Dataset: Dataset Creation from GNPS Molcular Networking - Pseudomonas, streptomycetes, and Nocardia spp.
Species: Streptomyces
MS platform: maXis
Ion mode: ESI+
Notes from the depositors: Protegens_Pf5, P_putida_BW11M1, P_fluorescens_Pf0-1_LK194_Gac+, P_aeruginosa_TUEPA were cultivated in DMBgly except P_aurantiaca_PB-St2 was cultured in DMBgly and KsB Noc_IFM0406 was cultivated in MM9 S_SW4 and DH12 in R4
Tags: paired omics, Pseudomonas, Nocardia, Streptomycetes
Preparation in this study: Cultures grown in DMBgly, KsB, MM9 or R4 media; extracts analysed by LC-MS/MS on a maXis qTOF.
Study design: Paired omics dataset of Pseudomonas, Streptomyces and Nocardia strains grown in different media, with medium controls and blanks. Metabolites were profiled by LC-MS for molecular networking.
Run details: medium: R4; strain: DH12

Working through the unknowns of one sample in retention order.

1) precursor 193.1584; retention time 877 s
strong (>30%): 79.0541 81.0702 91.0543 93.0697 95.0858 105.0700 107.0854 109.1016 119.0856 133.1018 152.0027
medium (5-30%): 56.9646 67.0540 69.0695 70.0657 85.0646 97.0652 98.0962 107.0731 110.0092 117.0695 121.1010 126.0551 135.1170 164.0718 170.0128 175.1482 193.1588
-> Mass differences fit H2O to 175.1482. Fragments with one fitting formula: 135.1170 C10H15+, 133.1018 C10H13+, 121.1010 C9H13+, 119.0856 C9H11+, 109.1016 C8H13+, 107.0854 C8H11+, 105.0700 C8H9+, 97.0652 C6H9O+, 95.0858 C7H11+, 93.0697 C7H9+, 91.0543 C7H7+, 81.0702 C6H9+, 79.0541 C6H7+, 69.0695 C5H9+, 67.0540 C5H7+. Often a marker: 91.0543 (benzyl or tropylium); isomers are possible.

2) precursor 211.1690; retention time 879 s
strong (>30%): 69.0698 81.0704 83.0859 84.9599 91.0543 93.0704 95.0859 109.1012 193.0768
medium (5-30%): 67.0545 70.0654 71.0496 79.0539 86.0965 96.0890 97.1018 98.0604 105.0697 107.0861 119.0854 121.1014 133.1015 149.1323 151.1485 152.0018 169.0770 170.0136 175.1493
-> Mass differences fit 2 H2O to 175.1493, C2H4O2 to 151.1485. Fragments with one fitting formula: 151.1485 C11H19+, 149.1323 C11H17+, 121.1014 C9H13+, 109.1012 C8H13+, 107.0861 C8H11+, 97.1018 C7H13+, 95.0859 C7H11+, 93.0704 C7H9+, 83.0859 C6H11+, 81.0704 C6H9+, 79.0539 C6H7+, 71.0496 C4H7O+, 69.0698 C5H9+, 67.0545 C5H7+.

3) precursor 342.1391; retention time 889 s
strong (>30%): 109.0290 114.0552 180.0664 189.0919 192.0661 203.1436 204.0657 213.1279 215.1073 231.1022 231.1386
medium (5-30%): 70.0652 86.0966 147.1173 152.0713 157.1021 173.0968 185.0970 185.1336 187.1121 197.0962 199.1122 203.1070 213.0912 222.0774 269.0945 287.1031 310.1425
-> Fragments with one fitting formula: 157.1021 C12H13+, 152.0713 C8H10NO2+, 147.1173 C11H15+, 114.0552 C5H8NO2+, 109.0290 C6H5O2+, 86.0966 C5H12N+, 70.0652 C4H8N+. Often a marker: 70.0652 (proline immonium); isomers are possible.

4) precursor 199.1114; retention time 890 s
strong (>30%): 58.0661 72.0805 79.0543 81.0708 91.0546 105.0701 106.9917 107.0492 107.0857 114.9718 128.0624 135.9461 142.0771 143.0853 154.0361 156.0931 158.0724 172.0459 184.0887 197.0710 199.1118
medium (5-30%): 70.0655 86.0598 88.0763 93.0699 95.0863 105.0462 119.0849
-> Fragments with one fitting formula: 143.0853 C11H11+, 107.0857 C8H11+, 107.0492 C7H7O+, 105.0701 C8H9+, 95.0863 C7H11+, 93.0699 C7H9+, 91.0546 C7H7+, 79.0543 C6H7+. Often a marker: 91.0546 (benzyl or tropylium); isomers are possible.

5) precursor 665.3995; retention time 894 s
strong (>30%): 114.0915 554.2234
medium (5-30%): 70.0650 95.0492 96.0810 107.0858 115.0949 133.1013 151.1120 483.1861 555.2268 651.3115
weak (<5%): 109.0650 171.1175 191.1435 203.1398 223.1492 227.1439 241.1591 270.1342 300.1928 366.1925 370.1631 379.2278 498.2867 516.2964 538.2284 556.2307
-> Best ion formula, uncertain: C35H57N2O10+.
Assigned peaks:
  241.1591: C17H21O+
  227.1439: C16H19O+
  151.1120: C10H15O+
  133.1013: C10H13+
  114.0915: C6H12NO+
  109.0650: C7H9O+
  107.0858: C8H11+
  96.0810: C6H10N+
  95.0492: C6H7O+
  70.0650: C4H8N+

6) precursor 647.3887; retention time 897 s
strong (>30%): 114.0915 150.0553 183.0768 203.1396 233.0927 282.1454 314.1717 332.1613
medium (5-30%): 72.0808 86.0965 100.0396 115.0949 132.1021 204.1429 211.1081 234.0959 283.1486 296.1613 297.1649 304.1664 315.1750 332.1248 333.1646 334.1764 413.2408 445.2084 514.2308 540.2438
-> Fragments with one fitting formula: 132.1021 C6H14NO2+, 114.0915 C6H12NO+, 100.0396 C4H6NO2+, 86.0965 C5H12N+, 72.0808 C4H10N+. Often a marker: 86.0965 (leucine or isoleucine immonium); isomers are possible.

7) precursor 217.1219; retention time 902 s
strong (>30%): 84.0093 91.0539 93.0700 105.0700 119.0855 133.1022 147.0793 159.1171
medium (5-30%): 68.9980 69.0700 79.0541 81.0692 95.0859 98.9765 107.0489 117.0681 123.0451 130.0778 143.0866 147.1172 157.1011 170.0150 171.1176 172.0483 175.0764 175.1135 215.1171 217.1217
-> Mass differences fit C3H6 to 175.0764, CH2O2 to 171.1176, C2H4O2 to 157.1011. Fragments with one fitting formula: 171.1176 C13H15+, 159.1171 C12H15+, 157.1011 C12H13+, 147.1172 C11H15+, 119.0855 C9H11+, 105.0700 C8H9+, 95.0859 C7H11+, 93.0700 C7H9+, 91.0539 C7H7+, 79.0541 C6H7+, 69.0700 C5H9+. Often a marker: 91.0539 (benzyl or tropylium); isomers are possible.

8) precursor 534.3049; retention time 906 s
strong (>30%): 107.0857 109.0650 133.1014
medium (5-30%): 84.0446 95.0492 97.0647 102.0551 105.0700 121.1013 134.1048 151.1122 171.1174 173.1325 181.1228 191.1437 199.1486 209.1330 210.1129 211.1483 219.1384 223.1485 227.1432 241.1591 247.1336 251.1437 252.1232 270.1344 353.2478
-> Tentative formulas, best first: C29H44NO8+ 0.85. Under C29H44NO8+: fragment formulas: 353.2478 C24H33O2+, 270.1344 C13H20NO5+, 252.1232 C13H18NO4+, 251.1437 C18H19O+, 247.1336 C15H19O3+, 241.1591 C17H21O+, 227.1432 C16H19O+, 223.1485 C17H19+, 219.1384 C14H19O2+, 211.1483 C16H19+, 210.1129 C11H16NO3+, 209.1330 C16H17+, 199.1486 C15H19+, 191.1437 C13H19O+, 181.1228 C11H17O2+, 173.1325 C13H17+, 171.1174 C13H15+, 151.1122 C10H15O+, 133.1014 C10H13+, 121.1013 C9H13+, 109.0650 C7H9O+, 107.0857 C8H11+, 105.0700 C8H9+, 97.0647 C6H9O+, 95.0492 C6H7O+.

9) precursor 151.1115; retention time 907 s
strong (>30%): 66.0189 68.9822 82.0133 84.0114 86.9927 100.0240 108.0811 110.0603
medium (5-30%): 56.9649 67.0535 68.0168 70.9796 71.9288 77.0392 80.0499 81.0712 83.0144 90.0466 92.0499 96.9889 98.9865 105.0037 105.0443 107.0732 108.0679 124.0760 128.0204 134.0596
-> Best ion formula, uncertain: C10H15O+. Much of the strong signal is not assigned to this ion.

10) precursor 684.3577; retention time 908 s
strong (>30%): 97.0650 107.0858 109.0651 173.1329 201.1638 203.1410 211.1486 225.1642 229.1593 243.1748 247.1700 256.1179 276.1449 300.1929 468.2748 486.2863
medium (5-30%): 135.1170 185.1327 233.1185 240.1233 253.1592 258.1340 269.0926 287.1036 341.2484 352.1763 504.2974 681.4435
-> Mass differences fit C6H12O6 to 504.2974. Tentative formulas, best first: C34H54NO13+ 0.60. Under C34H54NO13+: fragments: 504.2974 C28H42NO7+, 486.2863 C28H40NO6+, 352.1763 C18H26NO6+, 341.2484 C23H33O2+, 276.1449 C12H22NO6+, 258.1340 C12H20NO5+, 256.1179 C12H18NO5+, 253.1592 C18H21O+, 247.1700 C16H23O2+, 243.1748 C17H23O+, 240.1233 C12H18NO4+, 233.1185 C14H17O3+, 229.1593 C16H21O+, 225.1642 C17H21+, 211.1486 C16H19+, 201.1638 C15H21+, 185.1327 C14H17+, 173.1329 C13H17+, 135.1170 C10H15+, 109.0651 C7H9O+, 107.0858 C8H11+, 97.0650 C6H9O+.

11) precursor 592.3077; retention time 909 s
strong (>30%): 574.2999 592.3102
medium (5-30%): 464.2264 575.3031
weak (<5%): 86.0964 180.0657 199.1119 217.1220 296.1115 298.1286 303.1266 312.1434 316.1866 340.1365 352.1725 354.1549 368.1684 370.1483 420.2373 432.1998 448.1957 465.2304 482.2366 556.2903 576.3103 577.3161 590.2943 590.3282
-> Likely formula C29H47NO10 ([M+Na]+, ion C29H47NNaO10+).
Assigned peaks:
  592.3102: C29H47NNaO10+ precursor
  574.2999: C29H45NNaO9+ (loss of H2O)
  482.2366: C22H37NNaO9+
  464.2264: C22H35NNaO8+
  432.1998: C21H31NNaO7+
  312.1434: C13H23NNaO6+

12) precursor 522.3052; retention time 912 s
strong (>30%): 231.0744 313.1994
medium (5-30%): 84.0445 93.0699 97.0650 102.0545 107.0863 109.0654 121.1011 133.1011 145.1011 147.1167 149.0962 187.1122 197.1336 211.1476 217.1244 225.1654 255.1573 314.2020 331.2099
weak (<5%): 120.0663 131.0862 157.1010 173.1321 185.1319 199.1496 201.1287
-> Fragments with one fitting formula: 149.0962 C10H13O+, 147.1167 C11H15+, 145.1011 C11H13+, 133.1011 C10H13+, 121.1011 C9H13+, 109.0654 C7H9O+, 107.0863 C8H11+, 102.0545 C4H8NO2+, 97.0650 C6H9O+, 93.0699 C7H9+, 84.0445 C4H6NO+.

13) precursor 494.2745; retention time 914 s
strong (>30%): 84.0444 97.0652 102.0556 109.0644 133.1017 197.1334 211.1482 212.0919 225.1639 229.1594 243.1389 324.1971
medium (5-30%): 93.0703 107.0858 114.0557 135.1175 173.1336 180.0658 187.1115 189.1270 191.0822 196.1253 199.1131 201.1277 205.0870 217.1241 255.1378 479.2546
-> Best ion formula, uncertain: C26H40NO8+.
Assigned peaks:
  255.1378: C17H19O2+
  243.1389: C16H19O2+
  229.1594: C16H21O+
  225.1639: C17H21+
  212.0919: C10H14NO4+
  211.1482: C16H19+
  205.0870: C12H13O3+
  201.1277: C14H17O+
  197.1334: C15H17+
  196.1253: C15H16+•
  189.1270: C13H17O+
  187.1115: C13H15O+
  180.0658: C9H10NO3+
  173.1336: C13H17+
  135.1175: C10H15+
  133.1017: C10H13+
  114.0557: C5H8NO2+
  109.0644: C7H9O+
  107.0858: C8H11+
  102.0556: C4H8NO2+
  97.0652: C6H9O+
  93.0703: C7H9+
  84.0444: C4H6NO+

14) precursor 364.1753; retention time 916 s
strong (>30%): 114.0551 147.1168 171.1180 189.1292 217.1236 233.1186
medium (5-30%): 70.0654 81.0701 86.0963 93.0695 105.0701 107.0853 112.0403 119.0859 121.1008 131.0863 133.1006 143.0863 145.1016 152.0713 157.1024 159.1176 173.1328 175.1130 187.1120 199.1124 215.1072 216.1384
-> Best ion formula, uncertain: C19H26NO6+.
Assigned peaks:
  233.1186: C14H17O3+
  217.1236: C14H17O2+
  216.1384: C14H18NO+
  215.1072: C14H15O2+
  199.1124: C14H15O+
  187.1120: C13H15O+
  175.1130: C12H15O+
  173.1328: C13H17+
  171.1180: C13H15+
  159.1176: C12H15+
  157.1024: C12H13+
  152.0713: C8H10NO2+
  147.1168: C11H15+
  145.1016: C11H13+
  143.0863: C11H11+
  133.1006: C10H13+
  131.0863: C10H11+
  121.1008: C9H13+
  119.0859: C9H11+
  114.0551: C5H8NO2+
  112.0403: C5H6NO2+
  107.0853: C8H11+
  105.0701: C8H9+
  93.0695: C7H9+
  86.0963: C5H12N+
  81.0701: C6H9+
  70.0654: C4H8N+

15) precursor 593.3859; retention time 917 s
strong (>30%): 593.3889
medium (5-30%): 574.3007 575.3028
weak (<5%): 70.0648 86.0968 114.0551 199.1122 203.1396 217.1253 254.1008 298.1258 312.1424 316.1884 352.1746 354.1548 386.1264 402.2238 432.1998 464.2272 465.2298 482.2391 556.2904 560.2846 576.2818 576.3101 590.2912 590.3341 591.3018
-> Fragments with one fitting formula: 114.0551 C5H8NO2+, 86.0968 C5H12N+, 70.0648 C4H8N+.

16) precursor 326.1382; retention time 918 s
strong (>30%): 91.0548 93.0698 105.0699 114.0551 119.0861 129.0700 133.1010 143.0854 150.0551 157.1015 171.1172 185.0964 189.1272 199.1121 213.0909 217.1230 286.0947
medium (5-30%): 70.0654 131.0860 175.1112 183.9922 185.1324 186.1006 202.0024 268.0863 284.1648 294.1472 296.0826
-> Likely formula C19H19NO4 ([M+H]+, ion C19H20NO4+).
Assigned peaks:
  217.1230: C14H17O2+
  213.0909: C14H13O2+
  199.1121: C14H15O+
  189.1272: C13H17O+
  185.1324: C14H17+
  185.0964: C13H13O+
  175.1112: C12H15O+
  171.1172: C13H15+
  157.1015: C12H13+
  150.0551: C8H8NO2+
  143.0854: C11H11+
  133.1010: C10H13+
  131.0860: C10H11+
  129.0700: C10H9+
  119.0861: C9H11+
  114.0551: C5H8NO2+
  105.0699: C8H9+
  93.0698: C7H9+
  91.0548: C7H7+
  70.0654: C4H8N+

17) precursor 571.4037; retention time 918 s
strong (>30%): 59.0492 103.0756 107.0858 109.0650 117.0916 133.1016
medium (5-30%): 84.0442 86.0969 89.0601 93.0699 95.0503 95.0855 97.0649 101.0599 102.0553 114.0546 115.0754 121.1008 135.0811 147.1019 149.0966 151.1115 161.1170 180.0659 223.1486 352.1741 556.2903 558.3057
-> Fragments with one fitting formula: 149.0966 C10H13O+, 147.1019 C7H15O3+, 135.0811 C9H11O+, 133.1016 C10H13+, 121.1008 C9H13+, 117.0916 C6H13O2+, 115.0754 C6H11O2+, 114.0546 C5H8NO2+, 109.0650 C7H9O+, 107.0858 C8H11+, 103.0756 C5H11O2+, 102.0553 C4H8NO2+, 101.0599 C5H9O2+, 97.0649 C6H9O+, 95.0855 C7H11+, 93.0699 C7H9+, 89.0601 C4H9O2+, 86.0969 C5H12N+, 84.0442 C4H6NO+, 59.0492 C3H7O+. Often a marker: 89.0601 (polyethylene glycol unit), 86.0969 (leucine or isoleucine immonium), 84.0442 (glutamate or glutamine fragment); isomers are possible.

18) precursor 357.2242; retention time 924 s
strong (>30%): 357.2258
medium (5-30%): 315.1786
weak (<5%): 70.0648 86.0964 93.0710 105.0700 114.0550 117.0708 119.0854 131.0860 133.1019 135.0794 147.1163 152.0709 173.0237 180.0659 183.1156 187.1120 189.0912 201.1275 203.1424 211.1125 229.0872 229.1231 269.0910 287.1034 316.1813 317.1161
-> Mass differences fit C3H6 to 315.1786. Fragments with one fitting formula: 152.0709 C8H10NO2+, 133.1019 C10H13+, 131.0860 C10H11+, 119.0854 C9H11+, 114.0550 C5H8NO2+, 105.0700 C8H9+, 86.0964 C5H12N+, 70.0648 C4H8N+. Often a marker: 86.0964 (leucine or isoleucine immonium), 70.0648 (proline immonium); isomers are possible.

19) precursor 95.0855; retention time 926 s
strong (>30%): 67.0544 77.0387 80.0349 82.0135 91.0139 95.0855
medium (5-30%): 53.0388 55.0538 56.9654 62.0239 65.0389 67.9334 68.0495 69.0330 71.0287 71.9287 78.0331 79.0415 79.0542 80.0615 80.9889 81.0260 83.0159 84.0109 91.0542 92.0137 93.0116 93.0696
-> Best ion formula, uncertain: C7H11+. Possibly formed in the source. Much of the strong signal is not assigned to this ion.
